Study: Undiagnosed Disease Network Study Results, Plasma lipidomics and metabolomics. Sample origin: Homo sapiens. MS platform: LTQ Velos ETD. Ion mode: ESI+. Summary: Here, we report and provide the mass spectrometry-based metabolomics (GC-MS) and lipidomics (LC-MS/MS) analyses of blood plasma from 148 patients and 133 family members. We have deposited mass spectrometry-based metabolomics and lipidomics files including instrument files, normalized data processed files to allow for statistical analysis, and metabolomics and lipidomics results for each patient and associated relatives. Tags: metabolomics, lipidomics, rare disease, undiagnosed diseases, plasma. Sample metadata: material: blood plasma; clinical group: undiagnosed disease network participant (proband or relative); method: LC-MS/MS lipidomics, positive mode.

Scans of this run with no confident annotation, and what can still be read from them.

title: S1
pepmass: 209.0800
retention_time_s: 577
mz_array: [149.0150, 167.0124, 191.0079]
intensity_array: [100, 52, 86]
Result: Tentative composition C11H13O4+. A better scan would help confirm this. Some main peaks are unassigned, so the spectrum may be mixed.

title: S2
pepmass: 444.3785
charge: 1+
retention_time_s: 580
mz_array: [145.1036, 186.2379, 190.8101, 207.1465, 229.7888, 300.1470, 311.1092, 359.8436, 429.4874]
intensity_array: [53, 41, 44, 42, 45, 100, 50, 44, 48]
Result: Tentative composition C24H50N3O4+. A better scan would help confirm this.

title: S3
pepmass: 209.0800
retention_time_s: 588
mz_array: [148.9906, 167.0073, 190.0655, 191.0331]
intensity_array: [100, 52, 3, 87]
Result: Tentative composition C11H13O4+. A better scan would help confirm this. Some main peaks are unassigned, so the spectrum may be mixed.

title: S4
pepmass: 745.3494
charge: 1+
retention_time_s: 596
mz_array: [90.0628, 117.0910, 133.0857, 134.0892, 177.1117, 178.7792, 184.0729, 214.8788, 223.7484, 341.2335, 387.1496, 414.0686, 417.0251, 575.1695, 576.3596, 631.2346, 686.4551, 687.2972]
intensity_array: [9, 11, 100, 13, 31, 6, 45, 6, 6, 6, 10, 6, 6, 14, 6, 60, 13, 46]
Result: By mass alone: 133.0857 C6H13O3+, 117.0910 C6H13O2+. Possible markers: 133.0857 (polyethylene glycol unit).

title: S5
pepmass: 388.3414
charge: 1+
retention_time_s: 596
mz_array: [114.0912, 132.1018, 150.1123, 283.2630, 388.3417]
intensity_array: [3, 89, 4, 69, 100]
label: [null, "C6H14NO2+", "C6H16NO3+", "C18H35O2+ (loss of C4H11NO2)", "C22H46NO4+ (precursor)"]
Result: [M+H]+ of C22H45NO4; probably 2-[bis(2-hydroxyethyl)amino]ethyl hexadecanoate, CCCCCCCCCCCCCCCC(=O)OCCN(CCO)CCO or a near isomer. Likely class: Fatty Acyls. Estimated probability 0.71.
Candidates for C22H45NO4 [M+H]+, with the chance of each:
2-[bis(2-hydroxyethyl)amino]ethyl hexadecanoate, CCCCCCCCCCCCCCCC(=O)OCCN(CCO)CCO: 71%
none of these: 29%

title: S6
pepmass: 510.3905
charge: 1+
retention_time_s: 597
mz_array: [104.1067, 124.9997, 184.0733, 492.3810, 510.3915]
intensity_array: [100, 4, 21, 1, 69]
label: ["C5H14NO+", "C2H6O4P+", "C5H15NO4P+", null, "C26H57NO6P+ (precursor)"]
Result: Likely the lipid LPC O-18:0 (C26H56NO6P, [M+H]+). Estimated probability 0.75.

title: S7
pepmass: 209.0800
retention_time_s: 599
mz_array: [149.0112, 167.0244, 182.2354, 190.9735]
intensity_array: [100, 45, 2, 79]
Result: Tentative composition C11H13O4+. A better scan would help confirm this. Some main peaks are unassigned, so the spectrum may be mixed.

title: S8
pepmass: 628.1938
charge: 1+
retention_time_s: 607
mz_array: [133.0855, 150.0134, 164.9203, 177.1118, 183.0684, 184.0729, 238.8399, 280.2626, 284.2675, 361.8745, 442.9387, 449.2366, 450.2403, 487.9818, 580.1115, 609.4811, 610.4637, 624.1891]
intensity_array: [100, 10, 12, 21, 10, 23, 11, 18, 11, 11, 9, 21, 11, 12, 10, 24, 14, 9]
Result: Likely siloxane background ion. A better scan would help confirm this. Estimated probability 0.93.

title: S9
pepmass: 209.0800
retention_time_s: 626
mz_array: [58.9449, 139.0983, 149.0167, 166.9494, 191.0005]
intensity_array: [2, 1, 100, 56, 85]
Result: Tentative composition C11H13O4+. Some main peaks are unassigned, so the spectrum may be mixed.

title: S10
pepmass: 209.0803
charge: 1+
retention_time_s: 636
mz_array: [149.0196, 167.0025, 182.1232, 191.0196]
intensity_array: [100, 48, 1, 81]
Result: Tentative composition C11H13O4+. A better scan would help confirm this. Some main peaks are unassigned, so the spectrum may be mixed.

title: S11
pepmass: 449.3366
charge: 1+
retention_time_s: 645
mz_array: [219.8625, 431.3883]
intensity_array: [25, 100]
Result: Tentative composition C26H45N2O4+. A better scan would help confirm this.

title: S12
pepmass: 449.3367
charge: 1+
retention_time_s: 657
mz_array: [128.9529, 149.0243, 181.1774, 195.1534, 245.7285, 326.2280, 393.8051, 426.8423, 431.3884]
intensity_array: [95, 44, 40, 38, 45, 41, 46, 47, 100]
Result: Tentative composition C26H45N2O4+. A better scan would help confirm this.

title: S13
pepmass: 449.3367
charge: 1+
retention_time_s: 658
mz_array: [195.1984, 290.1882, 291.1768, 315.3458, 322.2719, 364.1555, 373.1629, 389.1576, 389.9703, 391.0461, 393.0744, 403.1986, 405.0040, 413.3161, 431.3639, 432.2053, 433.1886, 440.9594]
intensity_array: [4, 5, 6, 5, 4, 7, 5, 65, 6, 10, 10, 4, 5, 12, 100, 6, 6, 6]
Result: Tentative composition C26H45N2O4+. A better scan would help confirm this. Some main peaks are unassigned, so the spectrum may be mixed.

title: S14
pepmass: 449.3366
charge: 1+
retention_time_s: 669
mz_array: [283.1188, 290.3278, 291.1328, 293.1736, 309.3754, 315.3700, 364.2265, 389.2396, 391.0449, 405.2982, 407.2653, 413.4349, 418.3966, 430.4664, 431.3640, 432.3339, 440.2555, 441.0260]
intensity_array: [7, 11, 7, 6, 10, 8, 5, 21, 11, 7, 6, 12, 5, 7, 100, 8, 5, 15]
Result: Tentative composition C26H45N2O4+. A better scan would help confirm this. Some main peaks are unassigned, so the spectrum may be mixed.

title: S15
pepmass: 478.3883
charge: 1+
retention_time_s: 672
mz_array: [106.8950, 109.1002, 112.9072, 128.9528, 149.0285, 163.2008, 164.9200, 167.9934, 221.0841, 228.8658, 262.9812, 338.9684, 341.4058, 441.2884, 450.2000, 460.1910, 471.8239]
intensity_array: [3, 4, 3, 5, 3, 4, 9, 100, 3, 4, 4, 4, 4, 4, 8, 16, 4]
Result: Tentative composition C29H52NO4+. A better scan would help confirm this. Some main peaks are unassigned, so the spectrum may be mixed.

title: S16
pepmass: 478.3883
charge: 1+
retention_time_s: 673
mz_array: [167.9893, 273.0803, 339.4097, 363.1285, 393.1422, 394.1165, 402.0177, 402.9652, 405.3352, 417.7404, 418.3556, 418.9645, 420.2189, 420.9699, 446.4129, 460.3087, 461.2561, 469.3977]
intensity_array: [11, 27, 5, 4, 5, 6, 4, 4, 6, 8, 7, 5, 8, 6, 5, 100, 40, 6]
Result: Tentative composition C29H52NO4+. A better scan would help confirm this. Some main peaks are unassigned, so the spectrum may be mixed.

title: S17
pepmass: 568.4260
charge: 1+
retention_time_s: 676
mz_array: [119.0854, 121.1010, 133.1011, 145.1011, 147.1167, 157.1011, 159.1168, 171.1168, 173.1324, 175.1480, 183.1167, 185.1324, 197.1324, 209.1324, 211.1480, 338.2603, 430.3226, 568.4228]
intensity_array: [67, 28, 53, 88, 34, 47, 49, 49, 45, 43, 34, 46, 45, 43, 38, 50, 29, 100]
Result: By mass alone: 173.1324 C13H17+, 171.1168 C13H15+, 159.1168 C12H15+, 157.1011 C12H13+, 147.1167 C11H15+, 145.1011 C11H13+, 133.1011 C10H13+, 121.1010 C9H13+, 119.0854 C9H11+. Tentative formulas, best first: C36H59NO2P+ (100% of fragment height).

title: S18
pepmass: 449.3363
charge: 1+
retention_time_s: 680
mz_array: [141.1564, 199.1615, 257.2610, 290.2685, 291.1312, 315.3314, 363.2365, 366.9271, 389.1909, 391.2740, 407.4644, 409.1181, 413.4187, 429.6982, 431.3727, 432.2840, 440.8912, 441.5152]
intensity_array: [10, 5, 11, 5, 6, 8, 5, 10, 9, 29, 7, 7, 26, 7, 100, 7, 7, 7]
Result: Tentative composition C26H45N2O4+. A better scan would help confirm this. Some main peaks are unassigned, so the spectrum may be mixed.

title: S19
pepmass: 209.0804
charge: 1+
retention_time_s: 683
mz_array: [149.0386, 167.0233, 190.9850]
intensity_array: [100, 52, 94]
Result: Probably not a sample metabolite as such: calcium adduct ion, CaC6H16N3ONa+. Estimated probability 0.54.

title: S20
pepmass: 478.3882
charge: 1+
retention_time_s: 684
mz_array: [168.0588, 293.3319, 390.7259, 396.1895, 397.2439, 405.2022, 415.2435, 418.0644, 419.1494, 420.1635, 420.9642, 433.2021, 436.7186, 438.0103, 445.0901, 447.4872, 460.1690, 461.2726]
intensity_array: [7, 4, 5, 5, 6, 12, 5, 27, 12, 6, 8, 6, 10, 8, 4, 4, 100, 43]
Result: The ion is C29H52NO4+. A better scan would help confirm this. Some main peaks are unassigned, so the spectrum may be mixed.

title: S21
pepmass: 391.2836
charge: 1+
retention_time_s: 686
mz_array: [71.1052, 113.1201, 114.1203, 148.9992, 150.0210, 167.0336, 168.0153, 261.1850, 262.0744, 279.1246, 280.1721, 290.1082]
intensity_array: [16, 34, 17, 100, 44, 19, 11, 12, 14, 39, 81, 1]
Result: Tentative composition C24H39O4+. Some main peaks are unassigned, so the spectrum may be mixed.

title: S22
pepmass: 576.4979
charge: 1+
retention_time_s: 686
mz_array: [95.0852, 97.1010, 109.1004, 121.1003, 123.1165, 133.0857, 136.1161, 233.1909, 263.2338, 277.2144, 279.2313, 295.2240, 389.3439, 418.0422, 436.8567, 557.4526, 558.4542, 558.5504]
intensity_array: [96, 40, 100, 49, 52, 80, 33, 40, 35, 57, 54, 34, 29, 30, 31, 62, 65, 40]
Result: Tentative composition C36H66NO4+. A better scan would help confirm this.

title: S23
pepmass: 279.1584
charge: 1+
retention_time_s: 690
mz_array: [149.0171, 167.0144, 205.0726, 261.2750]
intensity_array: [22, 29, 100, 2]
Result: The ion is C16H23O4+. A better scan would help confirm this. Some main peaks are unassigned, so the spectrum may be mixed.

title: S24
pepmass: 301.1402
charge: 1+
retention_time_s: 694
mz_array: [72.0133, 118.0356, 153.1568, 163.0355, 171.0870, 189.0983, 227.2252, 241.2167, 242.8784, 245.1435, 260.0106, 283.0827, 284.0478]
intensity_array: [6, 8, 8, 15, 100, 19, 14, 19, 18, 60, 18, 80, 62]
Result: Tentative composition C16H22NaO4+. A better scan would help confirm this.

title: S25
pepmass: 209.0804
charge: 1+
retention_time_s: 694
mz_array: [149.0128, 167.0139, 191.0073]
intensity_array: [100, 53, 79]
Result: Tentative composition C11H13O4+. A better scan would help confirm this. Some main peaks are unassigned, so the spectrum may be mixed.
